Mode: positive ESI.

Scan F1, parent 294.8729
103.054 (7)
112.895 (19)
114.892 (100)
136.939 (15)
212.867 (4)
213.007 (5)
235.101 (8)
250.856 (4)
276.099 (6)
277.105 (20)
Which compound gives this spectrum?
Likely inorganic or metal-containing ion. Estimated probability 0.80. Retention 27 s.

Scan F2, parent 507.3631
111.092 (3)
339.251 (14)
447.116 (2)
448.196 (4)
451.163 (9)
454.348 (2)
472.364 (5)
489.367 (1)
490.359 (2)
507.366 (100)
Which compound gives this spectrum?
Fragments with one fitting formula: 111.092 C6H11N2+. Formula: undetermined. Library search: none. Retention 59 s.

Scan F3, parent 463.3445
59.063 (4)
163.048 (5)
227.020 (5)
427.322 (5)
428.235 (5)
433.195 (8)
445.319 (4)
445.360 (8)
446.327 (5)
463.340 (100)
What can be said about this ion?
Precursor loses 2 H2O to 427.322. Formula: undetermined. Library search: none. Retention 64 s.

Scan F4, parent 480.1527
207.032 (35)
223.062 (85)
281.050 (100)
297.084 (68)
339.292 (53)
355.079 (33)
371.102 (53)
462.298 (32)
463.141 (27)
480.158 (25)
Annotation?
Likely siloxane background ion. Estimated probability 0.95. Retention 122 s.

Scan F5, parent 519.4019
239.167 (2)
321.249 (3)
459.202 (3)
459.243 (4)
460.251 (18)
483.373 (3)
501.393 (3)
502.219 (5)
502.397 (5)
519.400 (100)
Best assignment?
Precursor loses H2O to 501.393. Formula: undetermined. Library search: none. Retention 135 s.

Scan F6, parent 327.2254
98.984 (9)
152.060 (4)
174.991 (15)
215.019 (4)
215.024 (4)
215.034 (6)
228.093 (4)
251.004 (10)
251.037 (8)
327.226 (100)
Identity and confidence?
Formula: undetermined. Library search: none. Retention 152 s.

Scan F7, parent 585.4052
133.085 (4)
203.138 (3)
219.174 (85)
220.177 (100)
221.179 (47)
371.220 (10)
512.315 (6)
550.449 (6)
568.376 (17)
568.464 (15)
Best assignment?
Formula candidates: C31H58N2O6P+ 0.12. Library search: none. Retention 153 s.

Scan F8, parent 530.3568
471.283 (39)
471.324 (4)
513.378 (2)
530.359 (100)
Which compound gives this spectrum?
Ion formula probably C26H54NNaO6P+. Likely class: Glycerophospholipids. Estimated probability 0.59. Retention 166 s.
Annotated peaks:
m/z 471.283 C23H45NaO6P+ (loss of C3H9N)
m/z 471.324 C26H48O5P+ (loss of H6NNaO)
m/z 530.359 precursor
Candidates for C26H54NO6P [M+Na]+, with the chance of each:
0.23 CCCCCCCCCCCCCCCCCC1OCC(COP(=O)([O-])OCC[N+](C)(C)C)O1
0.04 CCCCCCCCCCCCCCCCOCC(COP(=O)([O-])CC[N+](C)(C)C)OC(C)=O
0.73 something else

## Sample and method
Run type: pooled QC
Title: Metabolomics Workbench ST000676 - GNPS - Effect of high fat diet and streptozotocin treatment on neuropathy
